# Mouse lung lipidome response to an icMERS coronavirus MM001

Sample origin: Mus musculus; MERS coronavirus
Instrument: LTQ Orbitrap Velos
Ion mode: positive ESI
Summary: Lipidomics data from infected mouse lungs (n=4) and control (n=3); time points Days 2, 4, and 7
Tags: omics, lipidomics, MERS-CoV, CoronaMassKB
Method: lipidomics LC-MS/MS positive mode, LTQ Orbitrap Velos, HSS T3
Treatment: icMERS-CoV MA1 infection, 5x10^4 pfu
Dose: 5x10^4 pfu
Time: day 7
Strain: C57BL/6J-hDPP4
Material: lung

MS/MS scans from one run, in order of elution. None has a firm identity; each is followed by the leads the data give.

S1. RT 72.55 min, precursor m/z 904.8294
m/z 575.6216 (3)
m/z 577.6083 (4)
m/z 603.6993 (63)
m/z 604.6932 (11)
m/z 605.6620 (100) C42H85O+
m/z 606.8467 (2)
m/z 607.6632 (10)
m/z 631.6559 (7)
m/z 633.6846 (7)
m/z 886.9159 (4)
m/z 887.9398 (19)
Best ion formula, uncertain: C57H110NO6+.

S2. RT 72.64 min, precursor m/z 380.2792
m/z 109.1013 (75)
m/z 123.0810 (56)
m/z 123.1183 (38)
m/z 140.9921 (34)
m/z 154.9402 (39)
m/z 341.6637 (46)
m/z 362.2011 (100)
Best ion formula, uncertain: C22H38NO4+.

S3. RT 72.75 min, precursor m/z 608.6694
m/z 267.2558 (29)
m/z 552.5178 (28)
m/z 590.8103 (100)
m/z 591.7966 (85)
Best ion formula, uncertain: C41H86NO+.

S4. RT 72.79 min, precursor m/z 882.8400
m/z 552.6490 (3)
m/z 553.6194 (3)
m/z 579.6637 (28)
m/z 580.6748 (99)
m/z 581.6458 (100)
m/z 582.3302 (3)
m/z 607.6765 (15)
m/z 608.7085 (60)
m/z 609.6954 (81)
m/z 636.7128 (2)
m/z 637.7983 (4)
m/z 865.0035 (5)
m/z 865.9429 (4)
Best ion formula, uncertain: C55H110NO6+. The selected precursor is its M+2 isotope peak.

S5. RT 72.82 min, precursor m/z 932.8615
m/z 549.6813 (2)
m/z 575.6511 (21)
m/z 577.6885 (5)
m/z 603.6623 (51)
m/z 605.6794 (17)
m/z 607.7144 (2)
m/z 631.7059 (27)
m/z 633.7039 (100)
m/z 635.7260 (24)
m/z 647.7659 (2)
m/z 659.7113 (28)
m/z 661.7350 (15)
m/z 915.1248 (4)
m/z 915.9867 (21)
Ion formula C59H114NO6+; adduct and structure open. A better scan would help confirm this.

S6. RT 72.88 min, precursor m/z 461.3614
m/z 95.0850 (3)
m/z 109.1016 (5) C8H13+
m/z 110.9749 (3)
m/z 111.1174 (3)
m/z 117.9526 (2)
m/z 123.1171 (4) C9H15+
m/z 132.8516 (2)
m/z 141.8727 (2)
m/z 149.0232 (100) C8H5O3+
m/z 195.0993 (3)
m/z 221.8049 (2)
m/z 255.1210 (5)
m/z 265.8303 (3)
m/z 269.1333 (5)
m/z 335.2610 (3)
m/z 342.8380 (2)
m/z 443.4433 (3)
Best ion formula, uncertain: C29H49O4+. A better scan would help confirm this.
Structure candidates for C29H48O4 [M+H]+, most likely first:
1-O-decyl 2-O-undecyl benzene-1,2-dicarboxylate, CCCCCCCCCCCOC(=O)c1ccccc1C(=O)OCCCCCCCCCC: 9%
1-O-decyl 2-O-(9-methyldecyl) benzene-1,2-dicarboxylate, CCCCCCCCCCOC(=O)c1ccccc1C(=O)OCCCCCCCCC(C)C: 4%
2-O-heptan-2-yl 1-O-tetradecyl benzene-1,2-dicarboxylate, CCCCCCCCCCCCCCOC(=O)c1ccccc1C(=O)OC(C)CCCCC: 3%
1-O-hexadecyl 2-O-(3-methylbutyl) benzene-1,2-dicarboxylate, CCCCCCCCCCCCCCCCOC(=O)c1ccccc1C(=O)OCCC(C)C: 3%
none of these: 81%

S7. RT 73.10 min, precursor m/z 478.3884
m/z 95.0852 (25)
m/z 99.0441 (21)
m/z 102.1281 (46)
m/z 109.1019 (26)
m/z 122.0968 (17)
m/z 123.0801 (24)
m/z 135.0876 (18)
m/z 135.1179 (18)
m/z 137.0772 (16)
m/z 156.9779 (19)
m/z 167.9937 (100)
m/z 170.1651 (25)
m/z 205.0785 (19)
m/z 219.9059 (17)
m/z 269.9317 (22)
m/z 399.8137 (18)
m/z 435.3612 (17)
Best ion formula, uncertain: C29H52NO4+.

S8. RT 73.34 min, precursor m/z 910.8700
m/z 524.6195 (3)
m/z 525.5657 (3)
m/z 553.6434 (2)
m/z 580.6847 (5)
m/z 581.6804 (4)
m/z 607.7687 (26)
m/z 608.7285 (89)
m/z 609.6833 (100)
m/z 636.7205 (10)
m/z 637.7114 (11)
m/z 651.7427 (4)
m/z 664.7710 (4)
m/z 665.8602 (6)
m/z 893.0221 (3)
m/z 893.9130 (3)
Best ion formula, uncertain: C57H114NO6+. The selected precursor is its M+2 isotope peak.

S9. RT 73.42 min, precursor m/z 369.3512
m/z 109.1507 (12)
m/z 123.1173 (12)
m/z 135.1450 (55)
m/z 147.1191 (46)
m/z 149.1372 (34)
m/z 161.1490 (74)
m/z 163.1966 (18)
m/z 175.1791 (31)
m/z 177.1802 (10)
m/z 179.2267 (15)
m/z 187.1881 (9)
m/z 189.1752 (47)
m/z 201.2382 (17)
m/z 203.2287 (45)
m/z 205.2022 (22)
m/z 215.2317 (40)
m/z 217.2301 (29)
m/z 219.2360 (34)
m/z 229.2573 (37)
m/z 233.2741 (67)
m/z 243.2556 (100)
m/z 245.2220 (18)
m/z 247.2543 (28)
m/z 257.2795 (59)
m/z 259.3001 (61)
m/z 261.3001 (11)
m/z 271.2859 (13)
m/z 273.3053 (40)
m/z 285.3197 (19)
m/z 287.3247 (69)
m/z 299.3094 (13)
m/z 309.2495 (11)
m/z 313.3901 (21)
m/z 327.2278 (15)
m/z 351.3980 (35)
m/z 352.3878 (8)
Ion formula C27H45+; adduct and structure open. A better scan would help confirm this. Much of the strong signal is not assigned to this ion.

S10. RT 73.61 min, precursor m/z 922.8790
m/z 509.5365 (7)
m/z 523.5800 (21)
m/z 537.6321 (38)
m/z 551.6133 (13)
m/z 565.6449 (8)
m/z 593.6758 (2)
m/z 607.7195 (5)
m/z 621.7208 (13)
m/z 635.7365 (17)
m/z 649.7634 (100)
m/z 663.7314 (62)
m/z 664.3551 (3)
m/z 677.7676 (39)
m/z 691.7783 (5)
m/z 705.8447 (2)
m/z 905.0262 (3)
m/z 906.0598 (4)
Best ion formula, uncertain: C58H116NO6+.

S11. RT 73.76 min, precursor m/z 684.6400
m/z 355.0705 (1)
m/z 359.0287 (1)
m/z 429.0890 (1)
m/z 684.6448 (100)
Likely siloxane background ion.

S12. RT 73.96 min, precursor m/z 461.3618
m/z 95.0854 (4) C7H11+
m/z 97.1008 (3)
m/z 109.1013 (4) C8H13+
m/z 123.1163 (5) C9H15+
m/z 149.0232 (100) C8H5O3+
m/z 159.0476 (2)
m/z 167.0328 (3)
m/z 170.8264 (2)
m/z 190.2221 (2)
m/z 255.1215 (3)
m/z 260.1050 (3)
m/z 322.1595 (2)
m/z 329.1564 (3)
m/z 387.1730 (7)
m/z 422.9070 (3)
Likely formula C29H48O4 ([M+H]+, ion C29H49O4+).
Structure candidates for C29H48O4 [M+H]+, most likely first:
1-O-decyl 2-O-undecyl benzene-1,2-dicarboxylate, CCCCCCCCCCCOC(=O)c1ccccc1C(=O)OCCCCCCCCCC: 19%
2-henicosoxycarbonylbenzoic acid, CCCCCCCCCCCCCCCCCCCCCOC(=O)c1ccccc1C(=O)O: 7%
1-O-decyl 2-O-(9-methyldecyl) benzene-1,2-dicarboxylate, CCCCCCCCCCOC(=O)c1ccccc1C(=O)OCCCCCCCCC(C)C: 3%
none of these: 71%

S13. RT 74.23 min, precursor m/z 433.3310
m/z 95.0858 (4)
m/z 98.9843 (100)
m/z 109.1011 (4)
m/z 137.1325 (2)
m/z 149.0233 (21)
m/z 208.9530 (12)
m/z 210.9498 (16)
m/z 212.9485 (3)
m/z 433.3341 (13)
Best ion formula, uncertain: C27H45O4+. A better scan would help confirm this. Much of the strong signal is not assigned to this ion.

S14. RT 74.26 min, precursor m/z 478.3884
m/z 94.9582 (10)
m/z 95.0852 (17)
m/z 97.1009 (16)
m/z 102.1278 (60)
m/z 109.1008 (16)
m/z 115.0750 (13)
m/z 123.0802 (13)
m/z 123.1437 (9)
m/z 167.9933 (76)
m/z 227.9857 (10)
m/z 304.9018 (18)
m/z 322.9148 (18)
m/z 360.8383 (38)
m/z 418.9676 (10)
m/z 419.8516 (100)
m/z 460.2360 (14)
By mass alone: 109.1008 C8H13+, 102.1278 C6H16N+, 97.1009 C7H13+, 95.0852 C7H11+. No formula scored well. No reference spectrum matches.

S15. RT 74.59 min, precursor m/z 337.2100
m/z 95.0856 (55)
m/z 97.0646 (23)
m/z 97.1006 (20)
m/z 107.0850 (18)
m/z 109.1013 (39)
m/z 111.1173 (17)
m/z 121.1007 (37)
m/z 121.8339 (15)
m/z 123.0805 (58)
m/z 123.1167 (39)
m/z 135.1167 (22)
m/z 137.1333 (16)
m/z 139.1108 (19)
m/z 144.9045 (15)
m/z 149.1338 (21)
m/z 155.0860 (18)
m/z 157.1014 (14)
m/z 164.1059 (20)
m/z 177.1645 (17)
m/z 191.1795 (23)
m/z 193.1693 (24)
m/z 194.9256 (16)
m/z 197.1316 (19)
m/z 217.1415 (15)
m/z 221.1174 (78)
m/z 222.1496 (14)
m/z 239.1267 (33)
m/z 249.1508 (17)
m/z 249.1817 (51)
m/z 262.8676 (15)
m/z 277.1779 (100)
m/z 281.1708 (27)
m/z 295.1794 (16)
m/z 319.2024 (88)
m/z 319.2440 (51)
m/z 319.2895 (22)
By mass alone: 137.1333 C10H17+, 135.1167 C10H15+, 123.1167 C9H15+, 121.1007 C9H13+, 111.1173 C8H15+, 109.1013 C8H13+, 107.0850 C8H11+, 97.1006 C7H13+, 95.0856 C7H11+. No formula scored well. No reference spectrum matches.

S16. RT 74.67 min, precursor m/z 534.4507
m/z 95.0855 (92) C7H11+
m/z 97.1010 (56) C7H13+
m/z 102.1277 (100) C6H16N+
m/z 109.1010 (66) C8H13+
m/z 121.1014 (52) C9H13+
m/z 123.1169 (73) C9H15+
m/z 137.1318 (37) C10H17+
m/z 145.1009 (47) C11H13+
m/z 147.1151 (29)
m/z 169.1014 (54) C13H13+
m/z 183.1172 (46) C14H15+
m/z 197.1324 (30) C15H17+
m/z 415.8609 (34)
Best ion formula, uncertain: C33H60NO4+. A better scan would help confirm this.
